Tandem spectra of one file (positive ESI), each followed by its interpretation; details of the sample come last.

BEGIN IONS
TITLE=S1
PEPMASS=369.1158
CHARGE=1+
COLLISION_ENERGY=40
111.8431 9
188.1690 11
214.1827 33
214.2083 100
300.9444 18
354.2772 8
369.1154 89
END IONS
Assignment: Tentative composition C15H22NaO9+. Much of the strong signal is not assigned to this ion. RT = 219 s

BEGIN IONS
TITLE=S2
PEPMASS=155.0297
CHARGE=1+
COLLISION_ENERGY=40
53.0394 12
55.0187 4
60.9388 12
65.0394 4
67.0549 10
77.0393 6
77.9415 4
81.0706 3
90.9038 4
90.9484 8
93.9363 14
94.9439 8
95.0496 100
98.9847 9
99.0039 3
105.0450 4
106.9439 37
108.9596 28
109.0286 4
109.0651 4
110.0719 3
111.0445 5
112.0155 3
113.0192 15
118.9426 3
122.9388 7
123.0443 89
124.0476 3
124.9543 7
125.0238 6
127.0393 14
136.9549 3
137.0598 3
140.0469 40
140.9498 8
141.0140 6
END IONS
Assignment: By mass alone: 95.0496 C6H7O+, 77.0393 C6H5+, 67.0549 C5H7+, 53.0394 C4H5+. No confident formula. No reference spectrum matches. The spectrum may be mixed. RT = 220 s

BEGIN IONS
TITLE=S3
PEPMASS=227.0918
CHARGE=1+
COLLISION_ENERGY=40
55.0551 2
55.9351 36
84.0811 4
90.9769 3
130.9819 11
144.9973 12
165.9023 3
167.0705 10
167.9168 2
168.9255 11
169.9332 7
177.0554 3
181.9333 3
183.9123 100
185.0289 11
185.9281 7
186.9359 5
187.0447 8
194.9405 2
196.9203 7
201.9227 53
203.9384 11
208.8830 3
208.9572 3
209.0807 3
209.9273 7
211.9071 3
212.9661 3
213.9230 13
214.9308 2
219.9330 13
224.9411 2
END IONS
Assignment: Tentative composition C11H15O5+. Another ion of the same compound would help confirm this. Much of the strong signal is not assigned to this ion. The spectrum may be mixed. RT = 224 s

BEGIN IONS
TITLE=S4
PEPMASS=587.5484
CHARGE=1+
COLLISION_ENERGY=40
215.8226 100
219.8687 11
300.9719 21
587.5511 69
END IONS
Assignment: Composition C36H72N2NaO2+; not identified further. Another ion of the same compound would help confirm this. Much of the strong signal is not assigned to this ion. RT = 227 s

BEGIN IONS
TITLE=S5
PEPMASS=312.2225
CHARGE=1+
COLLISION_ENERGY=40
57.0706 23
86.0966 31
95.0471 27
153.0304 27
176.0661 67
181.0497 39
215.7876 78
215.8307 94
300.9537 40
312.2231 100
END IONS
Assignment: By mass alone: 86.0966 C5H12N+, 57.0706 C4H9+. Possible markers: 86.0966 (leucine or isoleucine immonium). No confident formula. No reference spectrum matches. RT = 227 s

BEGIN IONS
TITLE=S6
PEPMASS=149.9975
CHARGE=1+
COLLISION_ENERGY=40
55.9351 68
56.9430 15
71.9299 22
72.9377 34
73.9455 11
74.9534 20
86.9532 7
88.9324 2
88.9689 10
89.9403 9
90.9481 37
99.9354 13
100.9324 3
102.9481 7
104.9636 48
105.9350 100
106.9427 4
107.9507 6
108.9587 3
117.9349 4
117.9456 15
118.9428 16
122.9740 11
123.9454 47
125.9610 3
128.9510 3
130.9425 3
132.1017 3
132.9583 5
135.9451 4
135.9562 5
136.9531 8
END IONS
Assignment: Likely inorganic or metal-containing ion. Estimated probability 0.80. The spectrum may be mixed. RT = 227 s

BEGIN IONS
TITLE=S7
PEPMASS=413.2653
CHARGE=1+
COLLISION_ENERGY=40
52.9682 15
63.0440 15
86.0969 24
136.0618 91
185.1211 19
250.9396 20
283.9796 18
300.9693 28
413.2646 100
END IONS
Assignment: By mass alone: 86.0969 C5H12N+, 63.0440 C2H7O2+. Possible markers: 86.0969 (leucine or isoleucine immonium). No confident formula. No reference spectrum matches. RT = 227 s

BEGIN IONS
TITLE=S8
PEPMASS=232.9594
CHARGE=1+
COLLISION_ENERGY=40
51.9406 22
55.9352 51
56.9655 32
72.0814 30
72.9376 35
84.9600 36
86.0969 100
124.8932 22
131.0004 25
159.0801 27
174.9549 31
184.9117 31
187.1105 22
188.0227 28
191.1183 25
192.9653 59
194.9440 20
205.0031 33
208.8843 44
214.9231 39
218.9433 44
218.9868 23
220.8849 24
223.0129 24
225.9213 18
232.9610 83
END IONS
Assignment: Likely inorganic or metal-containing ion. Estimated probability 0.65. The spectrum may be mixed. RT = 227 s

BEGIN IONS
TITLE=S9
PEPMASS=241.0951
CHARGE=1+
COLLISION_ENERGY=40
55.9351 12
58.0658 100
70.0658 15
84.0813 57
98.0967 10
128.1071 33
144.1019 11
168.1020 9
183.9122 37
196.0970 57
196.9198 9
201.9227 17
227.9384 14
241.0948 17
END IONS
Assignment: By mass alone: 98.0967 C6H12N+, 84.0813 C5H10N+, 70.0658 C4H8N+, 58.0658 C3H8N+. Possible markers: 84.0813 (lysine or pipecolate immonium), 70.0658 (proline immonium). Ranked ion formulas (unconfirmed): C12H14N2NaO2+ 0.10. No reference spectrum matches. The spectrum may be mixed. RT = 231 s

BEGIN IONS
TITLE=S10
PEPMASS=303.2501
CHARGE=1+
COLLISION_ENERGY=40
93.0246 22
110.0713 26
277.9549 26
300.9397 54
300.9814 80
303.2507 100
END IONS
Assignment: Tentative composition C20H32NO+. The selected precursor is its M+1 isotope peak. RT = 231 s

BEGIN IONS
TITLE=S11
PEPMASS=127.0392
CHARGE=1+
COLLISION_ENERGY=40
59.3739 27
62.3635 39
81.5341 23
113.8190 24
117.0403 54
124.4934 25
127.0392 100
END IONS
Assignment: Tentative composition C6H7O3+. Possibly formed in the source. Much of the strong signal is not assigned to this ion. RT = 234 s

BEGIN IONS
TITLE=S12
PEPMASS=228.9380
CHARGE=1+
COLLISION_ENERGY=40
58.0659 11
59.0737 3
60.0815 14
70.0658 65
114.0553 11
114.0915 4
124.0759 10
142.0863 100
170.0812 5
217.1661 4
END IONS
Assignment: No confident formula. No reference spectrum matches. The spectrum may be mixed. RT = 237 s

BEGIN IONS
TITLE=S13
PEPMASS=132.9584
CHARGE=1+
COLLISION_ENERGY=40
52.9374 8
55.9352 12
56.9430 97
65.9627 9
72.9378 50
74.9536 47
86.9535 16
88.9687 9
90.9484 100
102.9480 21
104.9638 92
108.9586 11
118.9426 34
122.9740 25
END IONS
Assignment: Likely inorganic or metal-containing ion. Estimated probability 0.80. RT = 237 s

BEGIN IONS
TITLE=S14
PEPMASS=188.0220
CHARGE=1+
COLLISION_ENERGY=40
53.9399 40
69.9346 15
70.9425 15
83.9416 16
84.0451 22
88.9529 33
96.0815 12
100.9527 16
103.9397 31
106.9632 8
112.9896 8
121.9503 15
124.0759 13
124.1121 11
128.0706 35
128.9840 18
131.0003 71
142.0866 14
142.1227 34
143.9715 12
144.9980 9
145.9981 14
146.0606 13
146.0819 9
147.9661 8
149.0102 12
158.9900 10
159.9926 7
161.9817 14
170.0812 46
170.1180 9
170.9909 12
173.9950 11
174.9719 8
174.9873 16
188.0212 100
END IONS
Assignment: By mass alone: 84.0451 C4H6NO+. Possible markers: 84.0451 (glutamate or glutamine fragment). No confident formula. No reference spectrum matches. The spectrum may be mixed. RT = 238 s

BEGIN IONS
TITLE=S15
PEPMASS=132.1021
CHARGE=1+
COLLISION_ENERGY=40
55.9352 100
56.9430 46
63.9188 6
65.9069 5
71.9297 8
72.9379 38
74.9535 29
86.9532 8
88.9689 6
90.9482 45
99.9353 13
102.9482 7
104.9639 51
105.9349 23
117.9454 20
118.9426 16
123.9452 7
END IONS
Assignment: Likely inorganic or metal-containing ion. Estimated probability 0.80. RT = 241 s

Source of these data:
Organism or sample type: Triticum aestivum
Acquired on: Thermo Q Exactive HF-X Orbitrap
Extract: 80% methanol
Method: positive polarity, C18
Material: grain
Strain: Zhoumai 22
This injection: chromatography: Reversed phase; Thermo Hypersil GOLD C18 (100 x 2.1mm, 1.9um); sample source: wheat grains
Dataset: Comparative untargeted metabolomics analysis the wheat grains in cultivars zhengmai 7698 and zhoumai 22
